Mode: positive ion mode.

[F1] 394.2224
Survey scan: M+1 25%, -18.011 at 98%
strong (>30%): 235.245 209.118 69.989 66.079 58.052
Tentative composition C21H32NO6+. RT 4.9 min. CE 23.

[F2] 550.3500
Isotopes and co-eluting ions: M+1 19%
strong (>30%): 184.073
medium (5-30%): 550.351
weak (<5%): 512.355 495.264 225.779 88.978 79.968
A weak lead: PC 19:1, C27H52NO8P, [M+H]+. RT 4.9 min. CE 23.
Peaks: 550.351: C27H53NO8P+ precursor | 184.073: C5H15NO4P+

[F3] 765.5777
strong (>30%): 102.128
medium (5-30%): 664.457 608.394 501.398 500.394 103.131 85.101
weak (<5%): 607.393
Unassigned. The spectrum may be mixed. RT 4.8 min. CE 23.

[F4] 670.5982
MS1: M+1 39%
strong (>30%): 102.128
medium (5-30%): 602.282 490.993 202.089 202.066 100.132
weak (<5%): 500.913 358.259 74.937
Candidate ion formulas, none certain: C40H80NO6+ 0.72. RT 4.9 min. CE 23.

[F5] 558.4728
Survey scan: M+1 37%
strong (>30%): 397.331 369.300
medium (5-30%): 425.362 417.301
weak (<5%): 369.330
C32H64NO6+; most likely C32H60O6 as [M+NH4]+. No structure assigned. Likely class: Glycerolipids. RT 4.8 min. CE 23.
Peaks: 425.362: C26H49O4+ | 397.331: C24H45O4+ | 369.300: C22H41O4+

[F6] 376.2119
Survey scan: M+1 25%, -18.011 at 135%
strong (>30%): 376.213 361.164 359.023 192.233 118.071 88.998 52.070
Tentative composition C21H30NO5+. A better scan would help confirm this. RT 4.9 min. CE 23.

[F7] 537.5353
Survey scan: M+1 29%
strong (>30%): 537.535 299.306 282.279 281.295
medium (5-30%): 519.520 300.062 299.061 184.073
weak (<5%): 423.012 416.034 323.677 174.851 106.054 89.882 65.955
[M+H]+ of C34H68N2O2; a weak lead is N-[2-(hexadecanoylamino)ethyl]hexadecanamide, CCCCCCCCCCCCCCCC(=O)NCCNC(=O)CCCCCCCCCCCCCCC or something close to it. Likely class: Fatty Acyls. RT 4.9 min. CE 23.
Peaks: 537.535: C34H69N2O2+ precursor | 299.306: C18H39N2O+ | 282.279: C18H36NO+ | 281.295: C18H37N2+
Possible structures for C34H68N2O2 [M+H]+ (probability): N-[2-(hexadecanoylamino)ethyl]hexadecanamide, CCCCCCCCCCCCCCCC(=O)NCCNC(=O)CCCCCCCCCCCCCCC (41%) | 2-hexyl-N-[2-(2-hexyldecanoylamino)ethyl]decanamide, CCCCCCCCC(CCCCCC)C(=O)NCCNC(=O)C(CCCCCC)CCCCCCCC (4%) | none of these (55%)

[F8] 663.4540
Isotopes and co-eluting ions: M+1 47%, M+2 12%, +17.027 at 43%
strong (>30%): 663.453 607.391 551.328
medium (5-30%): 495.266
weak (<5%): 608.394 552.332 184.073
[M+H]+ of C42H63O4P, probably Tris(2,4-di-tert-butylphenyl)phosphate, CC(C)(C)c1ccc(OP(=O)(Oc2ccc(C(C)(C)C)cc2C(C)(C)C)Oc2ccc(C(C)(C)C)cc2C(C)(C)C)c(C(C)(C)C)c1. Likely class: Organic phosphoric acids and derivatives. RT 4.9 min. CE 23.
Peaks: 663.453: C42H64O4P+ precursor | 607.391: C38H56O4P+ | 551.328: C34H48O4P+ | 495.266: C30H40O4P+
Possible structures for C42H63O4P [M+H]+ (probability): Tris(2,4-di-tert-butylphenyl)phosphate, CC(C)(C)c1ccc(OP(=O)(Oc2ccc(C(C)(C)C)cc2C(C)(C)C)Oc2ccc(C(C)(C)C)cc2C(C)(C)C)c(C(C)(C)C)c1 (78%) | none of these (22%)

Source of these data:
Source: Homo sapiens
Mass spectrometer: Thermo Orbitrap Exploris 240
Strain: HFF-hTERT fibroblasts
Treatment: HCMV infection (TB40/E-GFP)
Time: 72 hours post infection
Material: cultured fibroblast cells
Study: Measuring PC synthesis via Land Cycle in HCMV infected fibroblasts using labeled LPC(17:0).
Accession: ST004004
